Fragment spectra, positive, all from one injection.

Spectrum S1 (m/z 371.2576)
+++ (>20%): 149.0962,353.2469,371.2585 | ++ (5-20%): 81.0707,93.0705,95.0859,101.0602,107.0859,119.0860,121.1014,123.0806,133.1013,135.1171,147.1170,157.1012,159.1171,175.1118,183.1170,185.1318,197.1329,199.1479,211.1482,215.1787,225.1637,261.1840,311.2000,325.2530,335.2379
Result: C24H35O3+; most likely C24H38O5 as [M+H-2H2O]+. No structure assigned. Class: Steroids and steroid derivatives. Confidence 0.75. It comes off at 5.4 min.
Ranked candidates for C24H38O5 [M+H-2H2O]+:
CC(CCC(=O)O)C1CCC2C3C(=CC(O)C12C)C1(C)CCC(O)CC1CC3O 12%
CC(CCC(=O)O)C1CCC2C3C(=O)C(O)C4CC(O)CCC4(C)C3CCC12C 10%
CC(CCC(=O)O)C1CCC2C3C(O)C=C4CC(O)CCC4(C)C3C(O)CC12C 3%
something else 75%
Peaks:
m/z 81.0707 C6H9+
m/z 93.0705 C7H9+
m/z 95.0859 C7H11+
m/z 101.0602 C5H9O2+
m/z 107.0859 C8H11+
m/z 119.0860 C9H11+
m/z 121.1014 C9H13+
m/z 123.0806 C8H11O+
m/z 133.1013 C10H13+
m/z 135.1171 C10H15+
m/z 147.1170 C11H15+
m/z 149.0962 C10H13O+
m/z 157.1012 C12H13+
m/z 159.1171 C12H15+
m/z 175.1118 C12H15O+ (C12H20O2 lost)
m/z 183.1170 C14H15+ (C10H20O3 lost)
m/z 197.1329 C15H17+ (C9H18O3 lost)
m/z 199.1479 C15H19+ (C9H16O3 lost)
m/z 211.1482 C16H19+ (C8H16O3 lost)
m/z 225.1637 C17H21+ (C7H14O3 lost)
m/z 325.2530 C23H33O+ (CH2O2 lost)
m/z 335.2379 C24H31O+ (2 H2O lost)
m/z 371.2585 precursor

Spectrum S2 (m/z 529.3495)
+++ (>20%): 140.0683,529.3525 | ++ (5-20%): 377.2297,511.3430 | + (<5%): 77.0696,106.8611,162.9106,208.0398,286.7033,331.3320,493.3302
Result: Composition C30H50NaO6+; not identified further. This scan alone may not settle the call. It comes off at 5.4 min.

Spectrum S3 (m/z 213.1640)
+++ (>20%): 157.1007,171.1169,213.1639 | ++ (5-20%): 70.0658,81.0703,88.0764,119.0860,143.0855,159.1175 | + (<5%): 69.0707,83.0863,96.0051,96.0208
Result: Losses from the precursor: C3H6 to 171.1169, C4H8 to 157.1007. By mass alone: 171.1169 C13H15+, 159.1175 C12H15+, 143.0855 C11H11+, 119.0860 C9H11+, 83.0863 C6H11+, 81.0703 C6H9+, 69.0707 C5H9+. It comes off at 5.3 min.

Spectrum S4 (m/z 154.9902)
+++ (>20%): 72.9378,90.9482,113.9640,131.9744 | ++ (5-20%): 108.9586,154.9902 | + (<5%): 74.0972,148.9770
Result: Likely inorganic or metal-containing ion. Confidence 0.80. It comes off at 5.6 min.

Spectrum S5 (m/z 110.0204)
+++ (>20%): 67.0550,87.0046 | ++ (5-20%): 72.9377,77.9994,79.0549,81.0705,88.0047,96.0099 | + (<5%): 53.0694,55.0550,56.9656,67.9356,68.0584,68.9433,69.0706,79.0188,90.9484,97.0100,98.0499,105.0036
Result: Likely magnesium adduct ion: MgC2H4N3O+. This scan alone may not settle the call. Confidence 0.89. It comes off at 5.3 min.

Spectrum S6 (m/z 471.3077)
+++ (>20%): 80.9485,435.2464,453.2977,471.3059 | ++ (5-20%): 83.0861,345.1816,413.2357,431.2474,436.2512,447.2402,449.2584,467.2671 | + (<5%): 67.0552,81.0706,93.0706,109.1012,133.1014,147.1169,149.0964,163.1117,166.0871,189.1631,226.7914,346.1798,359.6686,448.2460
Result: Losses from the precursor: H2O to 453.2977. By mass alone: 166.0871 C9H12NO2+, 149.0964 C10H13O+, 147.1169 C11H15+, 133.1014 C10H13+, 109.1012 C8H13+, 93.0706 C7H9+, 83.0861 C6H11+, 81.0706 C6H9+. It comes off at 5.4 min.

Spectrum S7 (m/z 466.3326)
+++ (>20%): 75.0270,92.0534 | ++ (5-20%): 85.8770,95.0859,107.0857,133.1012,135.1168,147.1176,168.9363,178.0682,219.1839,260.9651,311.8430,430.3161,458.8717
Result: Tentatively CSCCNC(=O)CCC(C)C1CCC2C3C(O)CC4CC(O)CCC4(C)C3CCC12C or a related isomer (C27H47NO3S, [M+H]+). Class: Steroids and steroid derivatives. Confidence 0.51. It comes off at 5.3 min.
Ranked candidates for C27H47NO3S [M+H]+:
CSCCNC(=O)CCC(C)C1CCC2C3C(O)CC4CC(O)CCC4(C)C3CCC12C 19%
CSCCNC(=O)CCC(C)C1CCC2C3CCC4CC(O)CCC4(C)C3CC(O)C12C 8%
CSCCNC(=O)CCC(C)C1CCC2C3CC(O)C4CC(O)CCC4(C)C3CCC12C (in silico) 5%
something else 68%
Peaks:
m/z 75.0270 C3H7S+
m/z 92.0534 C3H10NS+
m/z 95.0859 C7H11+
m/z 107.0857 C8H11+
m/z 133.1012 C10H13+
m/z 135.1168 C10H15+
m/z 147.1176 C11H15+
m/z 178.0682 C10H12NS+
m/z 430.3161 C27H44NOS+ (2 H2O lost)

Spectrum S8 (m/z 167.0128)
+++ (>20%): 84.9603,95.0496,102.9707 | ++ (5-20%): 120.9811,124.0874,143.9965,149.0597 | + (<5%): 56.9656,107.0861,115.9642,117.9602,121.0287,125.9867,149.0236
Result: Likely inorganic or metal-containing ion. Confidence 0.80. It comes off at 5.6 min.

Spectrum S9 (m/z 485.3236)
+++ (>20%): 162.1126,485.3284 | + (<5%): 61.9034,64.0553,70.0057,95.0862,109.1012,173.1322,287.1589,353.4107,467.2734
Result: By mass alone: 162.1126 C7H16NO3+, 109.1012 C8H13+, 95.0862 C7H11+. It comes off at 5.2 min.

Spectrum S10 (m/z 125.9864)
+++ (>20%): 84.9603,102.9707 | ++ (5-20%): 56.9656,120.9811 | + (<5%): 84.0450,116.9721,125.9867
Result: Likely calcium adduct ion: CaC3H4NO2+. Confidence 0.65. It comes off at 5.6 min.

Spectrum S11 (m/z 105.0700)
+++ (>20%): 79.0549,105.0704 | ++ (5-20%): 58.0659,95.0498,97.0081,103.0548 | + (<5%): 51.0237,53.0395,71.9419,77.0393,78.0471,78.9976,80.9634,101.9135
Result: Composition C8H9+; not identified further. It comes off at 5.4 min.

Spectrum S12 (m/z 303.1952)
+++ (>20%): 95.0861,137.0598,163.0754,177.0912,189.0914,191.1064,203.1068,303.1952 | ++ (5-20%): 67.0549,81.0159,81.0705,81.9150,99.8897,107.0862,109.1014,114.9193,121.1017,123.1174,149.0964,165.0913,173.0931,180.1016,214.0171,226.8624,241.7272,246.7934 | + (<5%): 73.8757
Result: C19H27O3+; most likely C19H26O3 as [M+H]+. No structure assigned. Class: Steroids and steroid derivatives. Confidence 0.79. It comes off at 5.5 min.
Ranked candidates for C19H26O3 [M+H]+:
2-methoxy-17beta-estradiol, COc1cc2c(cc1O)CCC1C2CCC2(C)C(O)CCC12 30%
Cc1cc2c(c(O)c1O)CCC1C2CCC2(C)C(O)CCC12 13%
4-methoxy-17beta-estradiol, COc1c(O)ccc2c1CCC1C2CCC2(C)C(O)CCC12 10%
COc1cc(O)c2c(c1)CCC1C2CCC2(C)C(O)CCC12 7%
COc1cc(O)cc2c1C1CCC3(C)CC(O)CC3C1CC2 7%
something else 33%
Peaks:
m/z 67.0549 C5H7+
m/z 81.0705 C6H9+
m/z 95.0861 C7H11+
m/z 107.0862 C8H11+ (C11H16O3 lost)
m/z 109.1014 C8H13+ (C11H14O3 lost)
m/z 121.1017 C9H13+ (C10H14O3 lost)
m/z 123.1174 C9H15+ (C10H12O3 lost)
m/z 137.0598 C8H9O2+ (C11H18O lost)
m/z 149.0964 C10H13O+ (C9H14O2 lost)
m/z 163.0754 C10H11O2+ (C9H16O lost)
m/z 165.0913 C10H13O2+ (C9H14O lost)
m/z 177.0912 C11H13O2+ (C8H14O lost)
m/z 189.0914 C12H13O2+ (C7H14O lost)
m/z 191.1064 C12H15O2+ (C7H12O lost)
m/z 203.1068 C13H15O2+ (C6H12O lost)
m/z 303.1952 precursor

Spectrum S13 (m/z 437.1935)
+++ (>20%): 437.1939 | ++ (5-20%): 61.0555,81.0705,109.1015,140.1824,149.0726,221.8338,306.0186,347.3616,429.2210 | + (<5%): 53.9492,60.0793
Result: Composition C24H30NaO6+; not identified further. This scan alone may not settle the call. It comes off at 5.5 min.

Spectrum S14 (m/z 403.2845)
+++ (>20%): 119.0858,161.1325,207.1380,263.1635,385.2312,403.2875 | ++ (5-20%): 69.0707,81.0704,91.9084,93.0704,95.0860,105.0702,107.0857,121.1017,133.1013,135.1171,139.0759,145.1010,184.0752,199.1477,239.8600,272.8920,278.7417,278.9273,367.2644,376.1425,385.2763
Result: Tentative composition C25H39O4+. This ion alone may not settle the call. Confidence 0.55. It comes off at 5.3 min.
Peaks:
m/z 69.0707 C5H9+
m/z 81.0704 C6H9+
m/z 93.0704 C7H9+
m/z 95.0860 C7H11+
m/z 105.0702 C8H9+
m/z 107.0857 C8H11+
m/z 119.0858 C9H11+
m/z 121.1017 C9H13+
m/z 133.1013 C10H13+
m/z 135.1171 C10H15+
m/z 139.0759 C8H11O2+
m/z 145.1010 C11H13+
m/z 161.1325 C12H17+
m/z 199.1477 C15H19+
m/z 207.1380 C13H19O2+ (C12H20O2 lost)
m/z 367.2644 C25H35O2+ (2 H2O lost)
m/z 403.2875 precursor

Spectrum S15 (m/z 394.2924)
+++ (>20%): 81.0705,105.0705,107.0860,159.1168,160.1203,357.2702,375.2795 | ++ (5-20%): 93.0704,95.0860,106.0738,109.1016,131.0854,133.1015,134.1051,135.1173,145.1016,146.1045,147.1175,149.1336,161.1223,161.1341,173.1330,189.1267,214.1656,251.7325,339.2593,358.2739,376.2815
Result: By mass alone: 173.1330 C13H17+, 159.1168 C12H15+, 147.1175 C11H15+, 145.1016 C11H13+, 135.1173 C10H15+, 133.1015 C10H13+, 131.0854 C10H11+, 109.1016 C8H13+, 107.0860 C8H11+, 105.0705 C8H9+, 95.0860 C7H11+, 93.0704 C7H9+, 81.0705 C6H9+. It comes off at 5.3 min.

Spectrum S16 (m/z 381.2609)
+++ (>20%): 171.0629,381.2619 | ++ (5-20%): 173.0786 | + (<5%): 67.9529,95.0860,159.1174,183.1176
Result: Tentative composition C20H38NaO5+. This scan alone may not settle the call. Confidence 0.74. It comes off at 5.6 min.
Peaks:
m/z 95.0860 C7H11+
m/z 159.1174 C12H15+
m/z 171.0629 C6H12NaO4+
m/z 173.0786 C6H14NaO4+
m/z 183.1176 C14H15+ (C6H23NaO5 lost)
m/z 381.2619 precursor

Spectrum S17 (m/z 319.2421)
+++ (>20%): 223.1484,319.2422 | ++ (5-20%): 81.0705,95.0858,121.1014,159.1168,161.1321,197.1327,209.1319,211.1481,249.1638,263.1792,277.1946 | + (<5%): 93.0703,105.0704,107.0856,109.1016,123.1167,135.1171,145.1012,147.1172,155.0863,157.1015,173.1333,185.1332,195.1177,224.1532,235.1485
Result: Tentative composition C24H31+. Confidence 0.77. It comes off at 5.3 min.
Peaks:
m/z 81.0705 C6H9+
m/z 93.0703 C7H9+
m/z 95.0858 C7H11+
m/z 105.0704 C8H9+
m/z 107.0856 C8H11+
m/z 109.1016 C8H13+
m/z 121.1014 C9H13+ (C15H18 lost)
m/z 123.1167 C9H15+ (C15H16 lost)
m/z 135.1171 C10H15+ (C14H16 lost)
m/z 145.1012 C11H13+ (C13H18 lost)
m/z 147.1172 C11H15+ (C13H16 lost)
m/z 155.0863 C12H11+ (C12H20 lost)
m/z 157.1015 C12H13+ (C12H18 lost)
m/z 159.1168 C12H15+ (C12H16 lost)
m/z 161.1321 C12H17+ (C12H14 lost)
m/z 173.1333 C13H17+ (C11H14 lost)
m/z 185.1332 C14H17+ (C10H14 lost)
m/z 195.1177 C15H15+ (C9H16 lost)
m/z 197.1327 C15H17+ (C9H14 lost)
m/z 211.1481 C16H19+ (C8H12 lost)
m/z 223.1484 C17H19+ (C7H12 lost)
m/z 235.1485 C18H19+ (C6H12 lost)
m/z 249.1638 C19H21+ (C5H10 lost)
m/z 263.1792 C20H23+ (C4H8 lost)
m/z 319.2422 precursor

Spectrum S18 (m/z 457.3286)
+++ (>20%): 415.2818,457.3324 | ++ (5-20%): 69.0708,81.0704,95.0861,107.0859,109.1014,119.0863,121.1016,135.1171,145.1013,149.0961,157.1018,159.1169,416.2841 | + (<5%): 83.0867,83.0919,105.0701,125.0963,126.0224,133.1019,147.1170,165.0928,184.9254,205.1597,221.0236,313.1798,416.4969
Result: Tentative composition C27H46NaO4+. Confidence 0.57. It comes off at 5.2 min.
Peaks:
m/z 69.0708 C5H9+
m/z 81.0704 C6H9+
m/z 83.0867 C6H11+
m/z 95.0861 C7H11+
m/z 105.0701 C8H9+
m/z 107.0859 C8H11+
m/z 109.1014 C8H13+
m/z 119.0863 C9H11+
m/z 121.1016 C9H13+
m/z 125.0963 C8H13O+
m/z 133.1019 C10H13+
m/z 135.1171 C10H15+
m/z 145.1013 C11H13+
m/z 147.1170 C11H15+
m/z 149.0961 C10H13O+
m/z 157.1018 C12H13+
m/z 159.1169 C12H15+
m/z 205.1597 C14H21O+
m/z 415.2818 C24H40NaO4+ (C3H6 lost)
m/z 457.3324 precursor

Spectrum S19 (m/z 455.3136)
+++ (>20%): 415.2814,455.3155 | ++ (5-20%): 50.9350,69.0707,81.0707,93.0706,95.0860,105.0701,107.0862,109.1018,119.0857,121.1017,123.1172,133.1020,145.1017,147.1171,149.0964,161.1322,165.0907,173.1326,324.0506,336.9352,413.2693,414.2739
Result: Tentative composition C29H43O4+. This scan alone may not settle the call. It comes off at 5.4 min.

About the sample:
Source: Rattus norvegicus
Acquired on: Q Exactive
Treatment: prebiotic diet (GOS and polydextrose)
Method: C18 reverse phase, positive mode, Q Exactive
Sleep: ad libitum
Latitude and longitude as deposited: 42.06 N, 87.67 W
Material: feces
Extract: methanol-water methanol-water (1:1)
Strain: Sprague Dawley
Time: time point 4
Project: ONR Primary - Stool and Plasma
